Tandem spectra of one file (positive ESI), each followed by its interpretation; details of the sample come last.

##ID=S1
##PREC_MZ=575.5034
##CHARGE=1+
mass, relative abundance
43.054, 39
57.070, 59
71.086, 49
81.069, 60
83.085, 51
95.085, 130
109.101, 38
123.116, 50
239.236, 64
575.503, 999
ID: Tentative composition C37H67O4+. Retention 98.5 min.
Peak assignments: 43.054 C3H7+; 57.070 C4H9+; 71.086 C5H11+; 81.069 C6H9+; 83.085 C6H11+; 95.085 C7H11+; 109.101 C8H13+; 123.116 C9H15+; 239.236 C16H31O+; 575.503 C37H67O4+ (precursor)

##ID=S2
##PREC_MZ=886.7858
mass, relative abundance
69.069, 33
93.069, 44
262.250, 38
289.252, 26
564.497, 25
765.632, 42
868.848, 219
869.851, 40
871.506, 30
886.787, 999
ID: Tentative composition C56H104NO6+. Retention 98.4 min.

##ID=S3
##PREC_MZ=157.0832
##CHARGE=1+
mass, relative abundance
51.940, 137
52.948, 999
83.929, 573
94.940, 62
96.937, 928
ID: Reads as inorganic or metal-containing ion. Retention 100.6 min.

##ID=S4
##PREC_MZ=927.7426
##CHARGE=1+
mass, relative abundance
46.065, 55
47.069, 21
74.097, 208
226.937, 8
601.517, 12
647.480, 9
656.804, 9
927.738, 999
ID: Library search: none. Formula: undetermined. By mass alone: 74.097 C4H12N+, 46.065 C2H8N+. Retention 98.0 min.

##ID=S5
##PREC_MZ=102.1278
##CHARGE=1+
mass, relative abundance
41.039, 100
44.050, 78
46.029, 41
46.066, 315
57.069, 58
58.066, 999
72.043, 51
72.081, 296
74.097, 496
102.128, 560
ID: Tentatively Triethylamine, CCN(CC)CC or a related isomer (C6H15N, [M+H]+). Retention 97.9 min.
Candidates for C6H15N [M+H]+, with the chance of each: 0.47 Triethylamine, CCN(CC)CC; 0.53 something else
Peak assignments: 41.039 C3H5+ (C3H11N lost); 44.050 C2H6N+ (C4H10 lost); 46.066 C2H8N+ (C4H8 lost); 57.069 C4H9+ (C2H7N lost); 58.066 C3H8N+ (C3H8 lost); 72.081 C4H10N+ (C2H6 lost); 74.097 C4H12N+ (C2H4 lost); 102.128 C6H16N+ (precursor)

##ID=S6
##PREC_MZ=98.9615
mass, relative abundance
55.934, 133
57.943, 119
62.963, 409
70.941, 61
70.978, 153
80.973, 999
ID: Reads as inorganic or metal-containing ion. Retention 99.4 min.

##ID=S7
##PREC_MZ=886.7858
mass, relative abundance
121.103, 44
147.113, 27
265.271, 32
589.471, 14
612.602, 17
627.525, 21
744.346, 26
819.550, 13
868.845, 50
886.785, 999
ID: Tentative composition C56H104NO6+. Retention 99.1 min.

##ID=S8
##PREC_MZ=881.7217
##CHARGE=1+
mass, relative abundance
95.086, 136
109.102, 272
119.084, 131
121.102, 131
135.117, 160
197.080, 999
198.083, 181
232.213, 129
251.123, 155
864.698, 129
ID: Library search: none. Formula: undetermined. By mass alone: 135.117 C10H15+, 109.102 C8H13+, 95.086 C7H11+. Retention 97.9 min.

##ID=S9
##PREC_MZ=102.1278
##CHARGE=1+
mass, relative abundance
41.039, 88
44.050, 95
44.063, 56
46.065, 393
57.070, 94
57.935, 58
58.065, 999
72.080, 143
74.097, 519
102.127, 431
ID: Tentatively Triethylamine, CCN(CC)CC or a related isomer (C6H15N, [M+H]+). Retention 99.0 min.
Candidates for C6H15N [M+H]+, with the chance of each: 0.47 Triethylamine, CCN(CC)CC; 0.53 something else
Peak assignments: 41.039 C3H5+ (C3H11N lost); 44.050 C2H6N+ (C4H10 lost); 46.065 C2H8N+ (C4H8 lost); 57.070 C4H9+ (C2H7N lost); 58.065 C3H8N+ (C3H8 lost); 72.080 C4H10N+ (C2H6 lost); 74.097 C4H12N+ (C2H4 lost); 102.127 C6H16N+ (precursor)

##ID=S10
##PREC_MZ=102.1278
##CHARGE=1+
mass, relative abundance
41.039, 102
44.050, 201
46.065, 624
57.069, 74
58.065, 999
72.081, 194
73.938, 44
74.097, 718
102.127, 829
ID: Tentatively Triethylamine, CCN(CC)CC or a related isomer (C6H15N, [M+H]+). Retention 100.1 min.
Candidates for C6H15N [M+H]+, with the chance of each: 0.48 Triethylamine, CCN(CC)CC; 0.52 something else
Peak assignments: 41.039 C3H5+ (C3H11N lost); 44.050 C2H6N+ (C4H10 lost); 46.065 C2H8N+ (C4H8 lost); 57.069 C4H9+ (C2H7N lost); 58.065 C3H8N+ (C3H8 lost); 72.081 C4H10N+ (C2H6 lost); 74.097 C4H12N+ (C2H4 lost); 102.127 C6H16N+ (precursor)

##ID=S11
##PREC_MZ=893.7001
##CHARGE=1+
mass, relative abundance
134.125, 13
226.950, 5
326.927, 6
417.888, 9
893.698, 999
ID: Tentative composition C55H98KO6+. Another ion of the same compound would help confirm this. Retention 99.5 min.

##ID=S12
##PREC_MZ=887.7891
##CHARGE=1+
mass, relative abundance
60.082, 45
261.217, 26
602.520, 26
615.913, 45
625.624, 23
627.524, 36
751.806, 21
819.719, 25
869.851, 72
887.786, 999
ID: Tentative composition C56H104NO6+. The selected precursor is its M+1 isotope peak. Retention 99.0 min.

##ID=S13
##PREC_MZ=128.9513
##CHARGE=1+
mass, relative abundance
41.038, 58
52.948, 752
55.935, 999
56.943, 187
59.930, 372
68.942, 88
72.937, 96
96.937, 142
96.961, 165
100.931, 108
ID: Reads as inorganic or metal-containing ion. Retention 99.6 min.

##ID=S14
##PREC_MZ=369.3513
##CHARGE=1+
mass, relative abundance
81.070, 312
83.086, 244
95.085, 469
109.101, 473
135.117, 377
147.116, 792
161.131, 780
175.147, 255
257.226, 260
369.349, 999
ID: Tentatively 5-beta-cholestan-3-beta,6-beta-diol, CC(C)CCCC(C)C1CCC2C3CC(O)C4CC(O)CCC4(C)C3CCC12C or a related isomer (C27H48O2, [M+H-2H2O]+). Retention 98.1 min.
Candidates, with the chance of each: 0.30 Cholesterol, CC(C)CCCC(C)C1CCC2C3CC=C4CC(O)CCC4(C)C3CCC12C as [M+H-H2O]+; 0.05 5-beta-cholestan-3-beta,6-beta-diol, CC(C)CCCC(C)C1CCC2C3CC(O)C4CC(O)CCC4(C)C3CCC12C as [M+H-2H2O]+; 0.65 something else
Peak assignments: 81.070 C6H9+; 83.086 C6H11+; 95.085 C7H11+; 109.101 C8H13+; 135.117 C10H15+; 147.116 C11H15+; 161.131 C12H17+; 175.147 C13H19+; 257.226 C19H29+; 369.349 C27H45+ (precursor)

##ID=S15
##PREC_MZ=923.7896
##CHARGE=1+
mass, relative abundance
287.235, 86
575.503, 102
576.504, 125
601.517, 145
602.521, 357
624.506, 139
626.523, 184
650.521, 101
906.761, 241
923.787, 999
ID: The ion is C59H104NO6+. The selected precursor is its M+1 isotope peak. Retention 100.4 min.

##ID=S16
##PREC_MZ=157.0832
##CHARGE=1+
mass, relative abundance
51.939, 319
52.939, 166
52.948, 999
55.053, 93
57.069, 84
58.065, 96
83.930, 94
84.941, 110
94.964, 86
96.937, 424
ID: Reads as inorganic or metal-containing ion. Retention 99.8 min.

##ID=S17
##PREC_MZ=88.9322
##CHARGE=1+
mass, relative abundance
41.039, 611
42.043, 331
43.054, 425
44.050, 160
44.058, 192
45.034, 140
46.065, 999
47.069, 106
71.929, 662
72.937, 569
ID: Likely iron adduct ion: FeHO2+. Retention 99.8 min.

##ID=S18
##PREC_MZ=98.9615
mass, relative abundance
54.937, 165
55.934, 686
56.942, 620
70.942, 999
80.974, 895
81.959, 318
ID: Reads as inorganic or metal-containing ion. Retention 98.9 min.

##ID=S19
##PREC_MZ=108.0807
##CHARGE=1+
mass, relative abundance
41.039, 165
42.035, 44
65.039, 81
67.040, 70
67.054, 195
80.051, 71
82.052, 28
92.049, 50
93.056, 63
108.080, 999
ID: Tentative composition C7H10N+. This spectrum alone may not be enough to confirm it. Retention 99.4 min.
Peak assignments: 41.039 C3H5+ (C4H5N lost); 42.035 C2H4N+ (C5H6 lost); 65.039 C5H5+ (C2H5N lost); 67.054 C5H7+ (C2H3N lost); 92.049 C6H6N+ (CH4 lost); 108.080 C7H10N+ (precursor)

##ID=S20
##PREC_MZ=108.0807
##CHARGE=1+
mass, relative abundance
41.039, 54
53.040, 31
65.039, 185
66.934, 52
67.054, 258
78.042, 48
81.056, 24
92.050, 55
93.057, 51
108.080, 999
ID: Tentative composition C7H10N+. This spectrum alone may not be enough to confirm it. Retention 100.0 min.
Peak assignments: 41.039 C3H5+ (C4H5N lost); 65.039 C5H5+ (C2H5N lost); 67.054 C5H7+ (C2H3N lost); 92.050 C6H6N+ (CH4 lost); 93.057 C6H7N+•; 108.080 C7H10N+ (precursor)

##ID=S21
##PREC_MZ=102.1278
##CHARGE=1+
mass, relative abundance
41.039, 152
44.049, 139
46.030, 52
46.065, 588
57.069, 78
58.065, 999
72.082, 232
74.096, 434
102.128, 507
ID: Tentatively Triethylamine, CCN(CC)CC or a related isomer (C6H15N, [M+H]+). Retention 98.4 min.
Candidates for C6H15N [M+H]+, with the chance of each: 0.48 Triethylamine, CCN(CC)CC; 0.52 something else
Peak assignments: 41.039 C3H5+ (C3H11N lost); 44.049 C2H6N+ (C4H10 lost); 46.065 C2H8N+ (C4H8 lost); 57.069 C4H9+ (C2H7N lost); 58.065 C3H8N+ (C3H8 lost); 72.082 C4H10N+ (C2H6 lost); 74.096 C4H12N+ (C2H4 lost); 102.128 C6H16N+ (precursor)

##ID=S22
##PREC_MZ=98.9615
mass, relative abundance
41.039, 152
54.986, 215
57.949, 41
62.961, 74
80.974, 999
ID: Reads as inorganic or metal-containing ion. Retention 100.1 min.

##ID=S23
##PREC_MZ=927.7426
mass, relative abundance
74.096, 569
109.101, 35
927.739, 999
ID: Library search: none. Formula: undetermined. By mass alone: 109.101 C8H13+, 74.096 C4H12N+. Retention 99.3 min.

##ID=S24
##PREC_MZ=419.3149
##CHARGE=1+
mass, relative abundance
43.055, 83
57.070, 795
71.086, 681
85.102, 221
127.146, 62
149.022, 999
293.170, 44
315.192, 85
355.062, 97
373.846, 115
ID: Tentative composition C26H43O4+. This spectrum alone may not be enough to confirm it. Retention 99.9 min.
Peak assignments: 43.055 C3H7+; 57.070 C4H9+; 71.086 C5H11+

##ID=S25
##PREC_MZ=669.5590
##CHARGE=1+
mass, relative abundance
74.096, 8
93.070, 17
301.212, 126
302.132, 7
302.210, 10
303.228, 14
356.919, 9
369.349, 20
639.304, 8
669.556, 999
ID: Probably CE 18:3, C45H74O2, as [M+Na]+. Retention 100.1 min.
Peak assignments: 93.070 C7H9+; 301.212 C18H30NaO2+; 303.228 C18H32NaO2+; 669.556 C45H74NaO2+ (precursor)

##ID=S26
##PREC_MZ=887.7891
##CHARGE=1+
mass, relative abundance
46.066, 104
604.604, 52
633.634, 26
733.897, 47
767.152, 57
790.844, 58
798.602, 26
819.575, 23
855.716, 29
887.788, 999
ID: Tentative composition C56H104NO6+. The selected precursor is its M+1 isotope peak. Retention 99.5 min.

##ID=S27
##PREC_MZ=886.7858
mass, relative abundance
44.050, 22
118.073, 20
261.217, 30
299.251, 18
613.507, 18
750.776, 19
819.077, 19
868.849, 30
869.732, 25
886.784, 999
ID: Tentative composition C56H104NO6+. Retention 99.7 min.

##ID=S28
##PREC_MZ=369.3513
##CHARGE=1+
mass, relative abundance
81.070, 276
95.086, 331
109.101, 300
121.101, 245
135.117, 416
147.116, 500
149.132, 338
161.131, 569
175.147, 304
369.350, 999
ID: [M+H-H2O]+ of C27H46O; best candidate, uncertain: Cholesterol, CC(C)CCCC(C)C1CCC2C3CC=C4CC(O)CCC4(C)C3CCC12C. Retention 100.5 min.
Candidates for C27H46O [M+H-H2O]+, with the chance of each: 0.60 Cholesterol, CC(C)CCCC(C)C1CCC2C3CC=C4CC(O)CCC4(C)C3CCC12C; 0.40 something else
Peak assignments: 81.070 C6H9+; 95.086 C7H11+; 109.101 C8H13+; 121.101 C9H13+; 135.117 C10H15+; 147.116 C11H15+; 149.132 C11H17+; 161.131 C12H17+; 175.147 C13H19+; 369.350 C27H45+ (precursor)

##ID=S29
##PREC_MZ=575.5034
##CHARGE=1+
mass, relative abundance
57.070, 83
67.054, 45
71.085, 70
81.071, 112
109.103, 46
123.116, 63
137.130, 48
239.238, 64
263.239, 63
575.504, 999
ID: The ion is C37H67O4+. This scan alone may not settle the call. Retention 99.1 min.
Peak assignments: 57.070 C4H9+; 67.054 C5H7+; 71.085 C5H11+; 81.071 C6H9+; 123.116 C9H15+; 575.504 C37H67O4+ (precursor)

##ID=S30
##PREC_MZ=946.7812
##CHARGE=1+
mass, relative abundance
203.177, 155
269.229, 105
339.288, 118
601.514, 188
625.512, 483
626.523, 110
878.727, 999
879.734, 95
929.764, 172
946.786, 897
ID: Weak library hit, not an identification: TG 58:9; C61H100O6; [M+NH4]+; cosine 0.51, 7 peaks. Formula: undetermined. Retention 99.3 min.

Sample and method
Sample origin: Homo sapiens
MS platform: 6545 Q-TOF LC/MS
Dataset: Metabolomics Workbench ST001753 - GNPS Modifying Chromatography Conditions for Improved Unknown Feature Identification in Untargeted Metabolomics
Keywords: GNPS
MassIVE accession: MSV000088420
